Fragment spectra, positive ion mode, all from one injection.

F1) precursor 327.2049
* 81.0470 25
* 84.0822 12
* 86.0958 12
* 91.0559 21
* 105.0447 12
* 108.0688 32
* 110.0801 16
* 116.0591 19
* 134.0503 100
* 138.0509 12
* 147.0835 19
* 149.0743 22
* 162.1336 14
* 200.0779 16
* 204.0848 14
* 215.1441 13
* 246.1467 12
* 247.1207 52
Small ions: 86.0958 C5H12N+, 84.0822 C5H10N+. No formula scored well. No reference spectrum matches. It comes off at 143 s.

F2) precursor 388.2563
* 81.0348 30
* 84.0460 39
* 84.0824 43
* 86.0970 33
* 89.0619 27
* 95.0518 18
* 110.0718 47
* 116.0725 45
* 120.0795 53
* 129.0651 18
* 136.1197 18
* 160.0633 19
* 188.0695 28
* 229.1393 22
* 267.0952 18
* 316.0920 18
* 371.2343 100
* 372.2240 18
Best ion formula, uncertain: C16H38NO9+. This scan alone may not settle the call. It comes off at 144 s.

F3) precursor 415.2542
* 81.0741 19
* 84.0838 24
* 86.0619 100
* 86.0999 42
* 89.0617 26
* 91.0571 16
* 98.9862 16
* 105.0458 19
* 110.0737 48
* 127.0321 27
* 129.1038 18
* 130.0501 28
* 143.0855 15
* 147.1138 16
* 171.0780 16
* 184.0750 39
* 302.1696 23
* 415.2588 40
Small ions: 86.0619 C4H8NO+. No formula scored well. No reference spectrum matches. It comes off at 145 s.

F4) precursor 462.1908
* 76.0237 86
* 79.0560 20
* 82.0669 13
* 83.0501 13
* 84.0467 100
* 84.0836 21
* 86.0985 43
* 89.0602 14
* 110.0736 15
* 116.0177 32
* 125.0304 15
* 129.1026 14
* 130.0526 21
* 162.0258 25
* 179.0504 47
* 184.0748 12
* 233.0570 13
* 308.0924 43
Best ion formula, uncertain: C19H32N3O8S+. Likely class: Carboxylic acids and derivatives. This scan alone may not settle the call. It comes off at 146 s.

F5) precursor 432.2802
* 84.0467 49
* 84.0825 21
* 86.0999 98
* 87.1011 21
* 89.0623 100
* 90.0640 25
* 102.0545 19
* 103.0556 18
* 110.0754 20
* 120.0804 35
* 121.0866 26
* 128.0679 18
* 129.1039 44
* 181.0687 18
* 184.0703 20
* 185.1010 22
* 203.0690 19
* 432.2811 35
Small ions: 129.1039 C6H13N2O+, 102.0545 C4H8NO2+, 84.0825 C5H10N+. No formula scored well. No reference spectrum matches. It comes off at 146 s.

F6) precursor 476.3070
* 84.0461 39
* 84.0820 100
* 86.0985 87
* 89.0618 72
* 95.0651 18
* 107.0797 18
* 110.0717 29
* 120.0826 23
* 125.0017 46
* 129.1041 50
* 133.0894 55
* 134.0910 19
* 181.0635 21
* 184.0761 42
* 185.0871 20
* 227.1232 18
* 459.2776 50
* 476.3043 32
Precursor loses NH3 to 459.2776. Small ions: 129.1041 C6H13N2O+, 84.0820 C5H10N+, 84.0461 C4H6NO+. No formula scored well. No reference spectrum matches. It comes off at 146 s.

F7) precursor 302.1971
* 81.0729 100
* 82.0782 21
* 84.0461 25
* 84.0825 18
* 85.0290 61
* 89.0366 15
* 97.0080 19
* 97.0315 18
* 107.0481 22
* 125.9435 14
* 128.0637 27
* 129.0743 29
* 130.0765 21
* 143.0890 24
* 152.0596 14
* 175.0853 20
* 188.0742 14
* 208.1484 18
Small ions: 85.0290 C4H5O2+, 84.0825 C5H10N+, 84.0461 C4H6NO+. No formula scored well. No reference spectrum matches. It comes off at 146 s.

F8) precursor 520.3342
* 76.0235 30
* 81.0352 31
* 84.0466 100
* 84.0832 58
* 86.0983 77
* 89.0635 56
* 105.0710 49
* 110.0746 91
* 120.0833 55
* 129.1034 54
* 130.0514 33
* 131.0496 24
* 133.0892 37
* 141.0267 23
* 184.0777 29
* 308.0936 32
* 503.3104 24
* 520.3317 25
Precursor loses NH3 to 503.3104. Best ion formula, uncertain: C22H50NO12+. This scan alone may not settle the call. It comes off at 147 s.

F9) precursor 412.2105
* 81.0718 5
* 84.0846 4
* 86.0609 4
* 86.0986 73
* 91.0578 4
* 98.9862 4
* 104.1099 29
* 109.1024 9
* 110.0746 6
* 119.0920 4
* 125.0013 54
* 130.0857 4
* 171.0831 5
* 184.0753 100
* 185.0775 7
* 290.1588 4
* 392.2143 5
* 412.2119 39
A weak lead: LPC 9:1;O, C17H34NO8P, [M+H]+. It comes off at 148 s.

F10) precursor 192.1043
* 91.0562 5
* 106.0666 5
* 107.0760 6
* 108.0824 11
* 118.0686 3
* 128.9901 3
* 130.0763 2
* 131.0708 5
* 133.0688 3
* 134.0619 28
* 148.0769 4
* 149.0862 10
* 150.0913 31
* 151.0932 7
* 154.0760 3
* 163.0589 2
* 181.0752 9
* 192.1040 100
The ion is C11H14NO2+. This scan alone may not settle the call. It comes off at 148 s.

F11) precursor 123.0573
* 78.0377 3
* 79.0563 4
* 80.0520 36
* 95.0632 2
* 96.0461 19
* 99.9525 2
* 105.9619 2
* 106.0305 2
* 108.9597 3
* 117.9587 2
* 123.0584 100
Precursor loses HCN to 96.0461, HNCO to 80.0520. Small ions: 96.0461 C5H6NO+. No formula scored well. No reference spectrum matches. It comes off at 149 s.

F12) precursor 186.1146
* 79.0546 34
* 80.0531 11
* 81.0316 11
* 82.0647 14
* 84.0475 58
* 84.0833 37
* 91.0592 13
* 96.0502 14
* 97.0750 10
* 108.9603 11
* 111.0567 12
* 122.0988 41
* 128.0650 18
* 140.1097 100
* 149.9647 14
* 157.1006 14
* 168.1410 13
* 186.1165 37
Precursor loses CH2O2 to 140.1097, CH2O2 + H2O to 122.0988. Best ion formula, uncertain: C9H16NO3+. Much of the strong signal is not assigned to this ion. It comes off at 149 s.

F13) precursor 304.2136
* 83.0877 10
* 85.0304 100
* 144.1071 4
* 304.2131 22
The ion is C15H30NO5+. Much of the strong signal is not assigned to this ion. It comes off at 150 s.

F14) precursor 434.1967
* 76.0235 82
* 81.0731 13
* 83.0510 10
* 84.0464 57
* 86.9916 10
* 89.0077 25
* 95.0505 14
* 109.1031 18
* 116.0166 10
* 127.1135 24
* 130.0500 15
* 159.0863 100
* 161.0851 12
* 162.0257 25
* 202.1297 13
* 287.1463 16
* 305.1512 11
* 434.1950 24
Precursor loses C5H7NO3 to 305.1512. Ion C18H32N3O7S+, likely [M+H]+ of C18H31N3O7S; structure open. Likely class: Carboxylic acids and derivatives. It comes off at 152 s.
Ranked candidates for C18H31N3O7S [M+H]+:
- CCCCCC(=O)CCSCC(NC(=O)CCC(N)C(=O)O)C(=O)NCC(=O)O (in silico), p=0.15
- CCCCCC(CC=O)SCC(NC(=O)CCC(N)C(=O)O)C(=O)NCC(=O)O, p=0.11
- none of these, p=0.74

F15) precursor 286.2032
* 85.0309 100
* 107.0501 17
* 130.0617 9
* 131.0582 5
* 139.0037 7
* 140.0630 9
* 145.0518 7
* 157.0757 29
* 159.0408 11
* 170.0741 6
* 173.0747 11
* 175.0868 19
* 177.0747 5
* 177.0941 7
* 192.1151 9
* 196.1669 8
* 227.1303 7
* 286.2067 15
The ion is C15H28NO4+. This scan alone may not settle the call. Much of the strong signal is not assigned to this ion. It comes off at 154 s.

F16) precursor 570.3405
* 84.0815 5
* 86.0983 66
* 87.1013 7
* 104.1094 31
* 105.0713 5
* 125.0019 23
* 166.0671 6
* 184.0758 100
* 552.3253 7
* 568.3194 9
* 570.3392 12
Small ions: 86.0983 C5H12N+, 84.0815 C5H10N+. No formula scored well. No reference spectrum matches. It comes off at 158 s.

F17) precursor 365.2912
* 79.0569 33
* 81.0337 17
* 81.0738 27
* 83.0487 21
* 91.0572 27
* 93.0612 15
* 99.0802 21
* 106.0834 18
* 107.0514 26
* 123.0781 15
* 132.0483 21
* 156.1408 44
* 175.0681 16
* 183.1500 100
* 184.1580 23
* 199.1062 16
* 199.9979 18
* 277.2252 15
The ion is C20H37N4O2+. This scan alone may not settle the call. Much of the strong signal is not assigned to this ion. It comes off at 163 s.

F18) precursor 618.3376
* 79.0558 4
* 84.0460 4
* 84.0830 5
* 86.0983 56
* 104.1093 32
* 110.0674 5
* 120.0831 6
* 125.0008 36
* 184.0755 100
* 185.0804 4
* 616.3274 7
Ion C30H53NO10P+, likely [M+H]+ of C30H52NO10P; structure open. Likely class: Glycerophospholipids. It comes off at 164 s.

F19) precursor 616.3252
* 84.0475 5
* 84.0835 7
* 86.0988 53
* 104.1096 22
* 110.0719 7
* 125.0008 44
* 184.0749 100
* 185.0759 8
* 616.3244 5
A weak lead: LPC 22:6;O3, C30H50NO10P, [M+H]+. It comes off at 165 s.

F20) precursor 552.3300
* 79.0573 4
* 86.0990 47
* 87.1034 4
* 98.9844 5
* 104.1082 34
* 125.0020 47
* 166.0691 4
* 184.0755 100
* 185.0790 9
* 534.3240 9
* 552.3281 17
A weak lead: PC 18:1;O, C26H50NO9P, [M+H]+. It comes off at 166 s.

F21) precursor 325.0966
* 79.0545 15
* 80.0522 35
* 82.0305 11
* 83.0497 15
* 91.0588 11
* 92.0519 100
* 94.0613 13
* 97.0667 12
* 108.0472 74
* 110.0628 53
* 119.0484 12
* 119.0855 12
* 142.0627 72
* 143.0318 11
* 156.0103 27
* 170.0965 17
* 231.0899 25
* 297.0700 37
Ion C13H17N4O4S+, likely [M+H]+ of C13H16N4O4S; structure open. Likely class: Benzene and substituted derivatives. It comes off at 167 s.

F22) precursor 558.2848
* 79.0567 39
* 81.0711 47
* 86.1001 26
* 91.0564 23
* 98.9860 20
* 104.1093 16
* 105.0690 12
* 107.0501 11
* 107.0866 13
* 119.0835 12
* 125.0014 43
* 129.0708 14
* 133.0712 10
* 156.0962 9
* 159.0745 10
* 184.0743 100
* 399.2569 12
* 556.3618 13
Small ions: 107.0866 C8H11+, 81.0711 C6H9+. No formula scored well. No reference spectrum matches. It comes off at 172 s.

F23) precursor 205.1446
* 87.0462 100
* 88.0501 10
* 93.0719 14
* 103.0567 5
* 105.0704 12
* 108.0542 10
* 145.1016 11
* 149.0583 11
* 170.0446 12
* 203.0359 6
Best ion formula, uncertain: C10H21O4+. This scan alone may not settle the call. Much of the strong signal is not assigned to this ion. It comes off at 173 s.

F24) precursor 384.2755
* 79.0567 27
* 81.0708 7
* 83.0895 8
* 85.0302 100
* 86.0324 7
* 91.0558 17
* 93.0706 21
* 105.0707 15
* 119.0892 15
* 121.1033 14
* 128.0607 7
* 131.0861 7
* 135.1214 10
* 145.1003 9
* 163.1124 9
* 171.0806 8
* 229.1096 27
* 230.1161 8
Best ion formula, uncertain: C21H38NO5+. Likely class: Fatty Acyls. It comes off at 173 s.

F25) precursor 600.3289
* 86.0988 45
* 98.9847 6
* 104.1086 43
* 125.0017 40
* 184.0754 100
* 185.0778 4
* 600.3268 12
Ion C30H51NO9P+, likely [M+H]+ of C30H50NO9P; structure open. Likely class: Glycerophospholipids. It comes off at 174 s.

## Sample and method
Organism: Mus musculus
Instrument: maXis
Preparation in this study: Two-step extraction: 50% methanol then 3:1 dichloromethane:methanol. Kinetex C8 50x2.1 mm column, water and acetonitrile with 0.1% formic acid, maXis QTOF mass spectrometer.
Material: heart tissue
Health: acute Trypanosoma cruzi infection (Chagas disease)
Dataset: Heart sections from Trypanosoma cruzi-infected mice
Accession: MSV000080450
